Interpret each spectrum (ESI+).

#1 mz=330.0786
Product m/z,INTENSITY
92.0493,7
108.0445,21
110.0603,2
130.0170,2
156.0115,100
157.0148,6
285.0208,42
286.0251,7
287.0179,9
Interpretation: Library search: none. No confident formula. Mass differences fit C2H7N to 285.0208. Fragments with one fitting formula: 108.0445 C6H6NO+, 92.0493 C6H6N+. RT = 2.8 min

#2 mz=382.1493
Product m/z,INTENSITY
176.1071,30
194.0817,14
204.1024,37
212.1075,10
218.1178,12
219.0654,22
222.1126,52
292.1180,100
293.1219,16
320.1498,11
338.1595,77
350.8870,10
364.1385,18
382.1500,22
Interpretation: Likely formula C18H23NO8 ([M+H]+, ion C18H24NO8+). RT = 2.9 min.
Peaks:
382.1500: C18H24NO8+ (precursor)
364.1385: C18H22NO7+ loss of H2O
338.1595: C17H24NO6+ loss of CO2
320.1498: C17H22NO5+ loss of CH2O3
292.1180: C15H18NO5+ loss of C3H6O3
222.1126: C12H16NO3+
219.0654: C12H11O4+
218.1178: C13H16NO2+
212.1075: C14H14NO+
204.1024: C12H14NO2+
194.0817: C10H12NO3+
176.1071: C11H14NO+

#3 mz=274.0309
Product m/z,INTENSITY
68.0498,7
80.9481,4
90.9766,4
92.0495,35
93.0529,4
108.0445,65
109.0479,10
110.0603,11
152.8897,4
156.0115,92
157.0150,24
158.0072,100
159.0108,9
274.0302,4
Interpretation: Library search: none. No confident formula. Fragments with one fitting formula: 108.0445 C6H6NO+, 92.0495 C6H6N+, 68.0498 C4H6N+. RT = 2.5 min

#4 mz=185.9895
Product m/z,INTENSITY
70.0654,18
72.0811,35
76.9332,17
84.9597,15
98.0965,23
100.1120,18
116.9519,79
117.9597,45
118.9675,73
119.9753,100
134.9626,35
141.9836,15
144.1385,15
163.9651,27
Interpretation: Likely inorganic or metal-containing ion. RT = 5.1 min

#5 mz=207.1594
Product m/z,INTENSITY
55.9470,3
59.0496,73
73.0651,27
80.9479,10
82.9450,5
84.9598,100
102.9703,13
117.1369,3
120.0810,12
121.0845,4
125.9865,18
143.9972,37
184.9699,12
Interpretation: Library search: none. No confident formula. Fragments with one fitting formula: 120.0810 C8H10N+, 73.0651 C4H9O+, 59.0496 C3H7O+. RT = 2.7 min

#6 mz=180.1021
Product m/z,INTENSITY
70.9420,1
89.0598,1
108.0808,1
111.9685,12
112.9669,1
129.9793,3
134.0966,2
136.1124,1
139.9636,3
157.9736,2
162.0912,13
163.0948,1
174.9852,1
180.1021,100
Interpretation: Likely formula C10H13NO2 ([M+H]+, ion C10H14NO2+). RT = 2.7 min

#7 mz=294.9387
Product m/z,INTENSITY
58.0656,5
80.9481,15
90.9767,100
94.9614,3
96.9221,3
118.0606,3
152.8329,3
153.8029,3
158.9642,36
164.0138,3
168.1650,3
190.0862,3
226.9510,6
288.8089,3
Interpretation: Likely inorganic or metal-containing ion. RT = 3.7 min

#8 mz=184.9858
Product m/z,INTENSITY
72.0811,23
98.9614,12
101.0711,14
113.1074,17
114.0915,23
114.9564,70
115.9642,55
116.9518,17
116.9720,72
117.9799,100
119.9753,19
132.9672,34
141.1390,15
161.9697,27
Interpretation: Likely inorganic or metal-containing ion. A better scan would help confirm this. RT = 7.4 min

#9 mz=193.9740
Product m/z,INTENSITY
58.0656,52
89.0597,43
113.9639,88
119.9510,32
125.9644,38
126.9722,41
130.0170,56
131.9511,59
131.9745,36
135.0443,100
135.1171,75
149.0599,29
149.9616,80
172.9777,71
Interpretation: Likely inorganic or metal-containing ion. A better scan would help confirm this. RT = 5.2 min

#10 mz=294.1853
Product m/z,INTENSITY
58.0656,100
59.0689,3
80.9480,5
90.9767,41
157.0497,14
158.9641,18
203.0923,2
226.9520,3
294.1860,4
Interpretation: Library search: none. No confident formula. Fragments with one fitting formula: 58.0656 C3H8N+. RT = 3.6 min

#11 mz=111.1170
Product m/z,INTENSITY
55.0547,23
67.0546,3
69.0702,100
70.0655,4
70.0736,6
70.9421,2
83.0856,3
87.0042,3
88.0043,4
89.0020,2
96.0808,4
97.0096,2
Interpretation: Likely formula C8H16O ([M+H-H2O]+, ion C8H15+). A better scan would help confirm this. RT = 2.2 min.
Peaks:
69.0702: C5H9+ loss of C3H6
55.0547: C4H7+ loss of C4H8
Candidates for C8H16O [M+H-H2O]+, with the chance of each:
0.22 1-Octen-3-ol, C=CC(O)CCCCC
0.78 none of these

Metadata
Acquired on: Q Exactive
Preparation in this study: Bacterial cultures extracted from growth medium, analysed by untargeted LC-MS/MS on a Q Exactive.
Run type: pooled QC
Study: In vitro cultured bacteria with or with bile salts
Keywords: Bile acids, Mono-culture
Accession: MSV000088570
